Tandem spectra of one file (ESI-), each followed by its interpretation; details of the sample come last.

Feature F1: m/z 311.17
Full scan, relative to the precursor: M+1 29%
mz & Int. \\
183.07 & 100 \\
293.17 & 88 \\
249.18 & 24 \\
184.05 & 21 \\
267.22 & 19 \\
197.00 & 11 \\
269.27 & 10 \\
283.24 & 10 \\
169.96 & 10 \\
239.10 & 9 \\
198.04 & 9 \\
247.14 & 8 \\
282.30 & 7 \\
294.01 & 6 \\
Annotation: Best ion formula, uncertain: C17H27O3S-. This spectrum alone may not be enough to confirm it. Retention time: 74.8 min. Energy setting: 35.

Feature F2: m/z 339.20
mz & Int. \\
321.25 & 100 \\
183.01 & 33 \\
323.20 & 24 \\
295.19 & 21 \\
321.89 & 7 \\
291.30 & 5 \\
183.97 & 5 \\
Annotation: Best ion formula, uncertain: C19H31O3S-. This spectrum alone may not be enough to confirm it. The spectrum may be mixed. Retention time: 74.8 min. Energy setting: 35.

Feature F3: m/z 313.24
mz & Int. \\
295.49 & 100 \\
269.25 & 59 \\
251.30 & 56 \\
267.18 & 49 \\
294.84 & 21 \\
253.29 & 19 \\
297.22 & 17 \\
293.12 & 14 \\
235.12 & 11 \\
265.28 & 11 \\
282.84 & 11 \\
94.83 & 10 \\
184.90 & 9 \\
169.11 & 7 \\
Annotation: Best ion formula, uncertain: C18H33O4-. This spectrum alone may not be enough to confirm it. Retention time: 75.1 min. Energy setting: 35.

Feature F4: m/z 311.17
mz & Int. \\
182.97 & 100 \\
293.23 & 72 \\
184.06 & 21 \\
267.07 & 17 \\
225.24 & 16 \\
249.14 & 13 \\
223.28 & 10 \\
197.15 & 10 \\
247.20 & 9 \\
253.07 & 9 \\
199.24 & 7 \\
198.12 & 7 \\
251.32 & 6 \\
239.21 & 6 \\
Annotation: Best ion formula, uncertain: C17H27O3S-. This spectrum alone may not be enough to confirm it. Retention time: 75.2 min. Energy setting: 35.

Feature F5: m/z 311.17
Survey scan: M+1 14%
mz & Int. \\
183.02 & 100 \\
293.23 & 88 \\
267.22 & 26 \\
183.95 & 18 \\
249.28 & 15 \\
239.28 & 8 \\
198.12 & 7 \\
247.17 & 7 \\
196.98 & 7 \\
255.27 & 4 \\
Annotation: Best ion formula, uncertain: C17H27O3S-. This spectrum alone may not be enough to confirm it. Retention time: 75.3 min. Energy setting: 35.

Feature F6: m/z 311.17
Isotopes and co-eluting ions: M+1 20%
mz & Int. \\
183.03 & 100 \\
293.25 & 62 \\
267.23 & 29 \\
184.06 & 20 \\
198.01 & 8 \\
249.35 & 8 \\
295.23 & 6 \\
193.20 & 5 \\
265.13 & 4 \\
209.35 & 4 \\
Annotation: Best ion formula, uncertain: C17H27O3S-. This spectrum alone may not be enough to confirm it. Retention time: 75.8 min. Energy setting: 35.

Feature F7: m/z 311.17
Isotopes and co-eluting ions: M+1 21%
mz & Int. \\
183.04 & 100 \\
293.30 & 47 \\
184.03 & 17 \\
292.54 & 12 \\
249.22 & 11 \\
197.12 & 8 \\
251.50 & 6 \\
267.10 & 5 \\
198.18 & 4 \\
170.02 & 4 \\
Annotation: Best ion formula, uncertain: C17H27O3S-. This spectrum alone may not be enough to confirm it. Retention time: 75.9 min. Energy setting: 35.

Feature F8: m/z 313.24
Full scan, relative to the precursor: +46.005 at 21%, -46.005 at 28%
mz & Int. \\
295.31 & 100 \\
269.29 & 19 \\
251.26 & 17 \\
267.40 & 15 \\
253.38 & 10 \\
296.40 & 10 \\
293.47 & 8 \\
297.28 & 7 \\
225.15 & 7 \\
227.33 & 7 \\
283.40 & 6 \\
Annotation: Best ion formula, uncertain: C18H33O4-. This spectrum alone may not be enough to confirm it. Retention time: 76.0 min. Energy setting: 35.

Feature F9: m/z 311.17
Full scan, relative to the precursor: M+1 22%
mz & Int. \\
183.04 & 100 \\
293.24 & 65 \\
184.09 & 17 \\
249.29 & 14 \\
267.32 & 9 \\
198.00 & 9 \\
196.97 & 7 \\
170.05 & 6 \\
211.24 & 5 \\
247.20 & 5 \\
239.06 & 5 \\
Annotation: Best ion formula, uncertain: C17H27O3S-. This spectrum alone may not be enough to confirm it. Retention time: 76.2 min. Energy setting: 35.

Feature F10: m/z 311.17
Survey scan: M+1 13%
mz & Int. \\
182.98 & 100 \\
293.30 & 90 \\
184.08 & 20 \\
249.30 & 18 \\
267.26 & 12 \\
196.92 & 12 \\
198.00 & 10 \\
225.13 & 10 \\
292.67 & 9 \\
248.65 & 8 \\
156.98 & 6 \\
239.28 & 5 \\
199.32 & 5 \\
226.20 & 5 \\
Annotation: Best ion formula, uncertain: C17H27O3S-. This spectrum alone may not be enough to confirm it. Retention time: 76.3 min. Energy setting: 35.

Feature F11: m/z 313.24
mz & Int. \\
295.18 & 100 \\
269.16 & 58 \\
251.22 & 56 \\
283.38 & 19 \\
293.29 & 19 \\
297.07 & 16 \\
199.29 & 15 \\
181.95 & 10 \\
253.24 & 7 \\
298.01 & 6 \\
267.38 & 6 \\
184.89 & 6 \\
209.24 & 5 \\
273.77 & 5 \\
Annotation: Best ion formula, uncertain: C18H33O4-. This spectrum alone may not be enough to confirm it. Retention time: 76.5 min. Energy setting: 35.

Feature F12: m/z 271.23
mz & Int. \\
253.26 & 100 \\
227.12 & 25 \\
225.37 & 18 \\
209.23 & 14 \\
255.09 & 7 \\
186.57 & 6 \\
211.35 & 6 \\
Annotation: Best ion formula, uncertain: C16H31O3-. This spectrum alone may not be enough to confirm it. Retention time: 76.5 min. Energy setting: 35.

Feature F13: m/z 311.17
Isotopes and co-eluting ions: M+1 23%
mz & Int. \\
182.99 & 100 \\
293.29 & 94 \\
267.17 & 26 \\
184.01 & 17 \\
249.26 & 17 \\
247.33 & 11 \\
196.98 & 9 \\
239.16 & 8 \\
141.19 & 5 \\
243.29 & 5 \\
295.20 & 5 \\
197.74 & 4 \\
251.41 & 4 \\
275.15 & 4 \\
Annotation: Best ion formula, uncertain: C17H27O3S-. This spectrum alone may not be enough to confirm it. Retention time: 76.8 min. Energy setting: 35.

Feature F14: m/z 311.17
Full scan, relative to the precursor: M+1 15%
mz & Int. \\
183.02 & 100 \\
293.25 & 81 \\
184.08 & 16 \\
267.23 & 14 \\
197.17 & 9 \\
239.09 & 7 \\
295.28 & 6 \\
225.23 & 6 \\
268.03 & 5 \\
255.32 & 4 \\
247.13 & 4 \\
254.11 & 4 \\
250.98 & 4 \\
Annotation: Best ion formula, uncertain: C17H27O3S-. This spectrum alone may not be enough to confirm it. Retention time: 76.8 min. Energy setting: 35.

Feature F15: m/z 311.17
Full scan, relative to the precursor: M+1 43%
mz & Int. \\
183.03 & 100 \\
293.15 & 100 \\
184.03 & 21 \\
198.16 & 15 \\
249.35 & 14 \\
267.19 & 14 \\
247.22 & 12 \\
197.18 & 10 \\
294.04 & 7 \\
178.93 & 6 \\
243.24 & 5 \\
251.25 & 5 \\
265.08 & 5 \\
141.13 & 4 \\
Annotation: Best ion formula, uncertain: C17H27O3S-. This spectrum alone may not be enough to confirm it. Retention time: 77.3 min. Energy setting: 35.

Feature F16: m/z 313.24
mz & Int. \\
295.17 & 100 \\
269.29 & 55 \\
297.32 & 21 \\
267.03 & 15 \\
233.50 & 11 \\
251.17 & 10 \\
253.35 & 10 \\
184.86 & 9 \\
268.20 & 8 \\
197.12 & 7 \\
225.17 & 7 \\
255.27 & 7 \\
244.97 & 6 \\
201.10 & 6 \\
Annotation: Best ion formula, uncertain: C18H33O4-. This spectrum alone may not be enough to confirm it. Retention time: 77.3 min. Energy setting: 35.

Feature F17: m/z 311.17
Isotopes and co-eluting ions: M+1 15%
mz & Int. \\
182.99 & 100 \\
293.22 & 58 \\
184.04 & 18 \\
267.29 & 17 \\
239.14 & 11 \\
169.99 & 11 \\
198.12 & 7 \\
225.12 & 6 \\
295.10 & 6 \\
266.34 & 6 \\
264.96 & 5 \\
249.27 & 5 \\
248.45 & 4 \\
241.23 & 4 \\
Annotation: Best ion formula, uncertain: C17H27O3S-. This spectrum alone may not be enough to confirm it. Retention time: 77.3 min. Energy setting: 35.

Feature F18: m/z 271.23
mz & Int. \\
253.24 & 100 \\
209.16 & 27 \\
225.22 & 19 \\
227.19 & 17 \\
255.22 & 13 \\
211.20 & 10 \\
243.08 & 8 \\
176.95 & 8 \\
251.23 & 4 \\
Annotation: Best ion formula, uncertain: C16H31O3-. This spectrum alone may not be enough to confirm it. Retention time: 77.4 min. Energy setting: 35.

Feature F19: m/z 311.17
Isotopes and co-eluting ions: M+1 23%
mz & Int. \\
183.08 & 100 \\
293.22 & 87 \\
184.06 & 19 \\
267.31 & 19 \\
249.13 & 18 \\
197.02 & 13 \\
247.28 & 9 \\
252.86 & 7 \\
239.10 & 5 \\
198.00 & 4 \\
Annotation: Best ion formula, uncertain: C17H27O3S-. This spectrum alone may not be enough to confirm it. Retention time: 77.8 min. Energy setting: 35.

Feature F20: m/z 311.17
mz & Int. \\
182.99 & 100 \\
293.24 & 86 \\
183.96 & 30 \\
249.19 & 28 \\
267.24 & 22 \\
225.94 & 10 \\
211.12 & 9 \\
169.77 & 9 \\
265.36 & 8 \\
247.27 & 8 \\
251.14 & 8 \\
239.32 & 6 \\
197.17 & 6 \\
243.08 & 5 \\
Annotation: Best ion formula, uncertain: C17H27O3S-. This spectrum alone may not be enough to confirm it. Retention time: 77.8 min. Energy setting: 35.

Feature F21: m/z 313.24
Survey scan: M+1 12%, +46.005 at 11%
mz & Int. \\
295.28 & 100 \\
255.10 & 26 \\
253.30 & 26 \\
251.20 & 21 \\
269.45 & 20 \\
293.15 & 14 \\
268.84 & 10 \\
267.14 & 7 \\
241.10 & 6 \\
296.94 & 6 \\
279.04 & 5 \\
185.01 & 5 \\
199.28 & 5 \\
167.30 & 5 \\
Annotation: Best ion formula, uncertain: C18H33O4-. This spectrum alone may not be enough to confirm it. Retention time: 77.9 min. Energy setting: 35.

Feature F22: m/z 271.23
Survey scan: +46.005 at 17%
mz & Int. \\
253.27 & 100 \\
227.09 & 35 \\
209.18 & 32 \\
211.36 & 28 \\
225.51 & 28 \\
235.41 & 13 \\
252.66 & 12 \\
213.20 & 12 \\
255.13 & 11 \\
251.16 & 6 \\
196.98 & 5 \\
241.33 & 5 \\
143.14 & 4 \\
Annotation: Best ion formula, uncertain: C16H31O3-. This spectrum alone may not be enough to confirm it. Retention time: 78.0 min. Energy setting: 35.

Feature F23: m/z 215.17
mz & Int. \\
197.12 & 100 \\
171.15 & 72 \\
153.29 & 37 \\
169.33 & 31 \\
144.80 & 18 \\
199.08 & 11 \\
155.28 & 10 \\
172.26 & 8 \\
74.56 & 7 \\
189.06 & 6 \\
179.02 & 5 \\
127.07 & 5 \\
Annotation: Best ion formula, uncertain: C12H23O3-. This spectrum alone may not be enough to confirm it. Retention time: 78.0 min. Energy setting: 35.

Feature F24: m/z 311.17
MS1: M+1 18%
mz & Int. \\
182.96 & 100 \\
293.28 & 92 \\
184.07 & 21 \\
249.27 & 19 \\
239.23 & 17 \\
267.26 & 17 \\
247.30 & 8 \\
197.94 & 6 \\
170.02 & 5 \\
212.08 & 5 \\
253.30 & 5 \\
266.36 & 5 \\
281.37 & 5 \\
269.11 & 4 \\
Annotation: Best ion formula, uncertain: C17H27O3S-. This spectrum alone may not be enough to confirm it. Retention time: 78.2 min. Energy setting: 35.

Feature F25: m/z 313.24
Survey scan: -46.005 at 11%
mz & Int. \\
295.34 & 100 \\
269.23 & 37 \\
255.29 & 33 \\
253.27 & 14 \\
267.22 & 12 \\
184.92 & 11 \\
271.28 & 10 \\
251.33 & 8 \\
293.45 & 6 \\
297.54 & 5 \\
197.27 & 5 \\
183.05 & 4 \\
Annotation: Best ion formula, uncertain: C18H33O4-. This scan alone may not settle the call. Retention time: 78.2 min. Energy setting: 35.

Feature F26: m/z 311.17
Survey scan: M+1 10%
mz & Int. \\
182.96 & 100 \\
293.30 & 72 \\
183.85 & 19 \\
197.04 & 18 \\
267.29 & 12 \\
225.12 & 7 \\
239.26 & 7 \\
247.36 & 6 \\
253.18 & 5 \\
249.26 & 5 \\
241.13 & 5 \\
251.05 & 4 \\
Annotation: Best ion formula, uncertain: C17H27O3S-. This spectrum alone may not be enough to confirm it. Retention time: 78.3 min. Energy setting: 35.

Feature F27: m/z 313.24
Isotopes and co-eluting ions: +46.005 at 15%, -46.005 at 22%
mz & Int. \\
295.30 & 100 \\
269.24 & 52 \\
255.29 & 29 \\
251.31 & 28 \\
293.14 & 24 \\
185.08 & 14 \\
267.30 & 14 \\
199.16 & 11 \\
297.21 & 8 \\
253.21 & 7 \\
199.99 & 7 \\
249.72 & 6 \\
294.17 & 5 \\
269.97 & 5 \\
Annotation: Best ion formula, uncertain: C18H33O4-. This scan alone may not settle the call. Retention time: 78.6 min. Energy setting: 35.

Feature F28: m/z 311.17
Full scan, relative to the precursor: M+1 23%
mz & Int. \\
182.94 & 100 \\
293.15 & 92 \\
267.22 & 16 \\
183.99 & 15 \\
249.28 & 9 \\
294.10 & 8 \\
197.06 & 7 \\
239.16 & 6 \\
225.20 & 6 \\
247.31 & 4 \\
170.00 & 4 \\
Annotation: Best ion formula, uncertain: C17H27O3S-. This spectrum alone may not be enough to confirm it. Retention time: 78.7 min. Energy setting: 35.

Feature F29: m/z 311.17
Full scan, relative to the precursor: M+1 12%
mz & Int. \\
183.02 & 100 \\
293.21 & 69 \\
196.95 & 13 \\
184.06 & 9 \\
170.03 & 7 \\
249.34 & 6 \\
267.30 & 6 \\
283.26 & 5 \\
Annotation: Best ion formula, uncertain: C17H27O3S-. This spectrum alone may not be enough to confirm it. Retention time: 78.7 min. Energy setting: 35.

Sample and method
Instrument: LTQ-FT (Thermo Fisher Scientific)
Sample metadata: blank injection
Project: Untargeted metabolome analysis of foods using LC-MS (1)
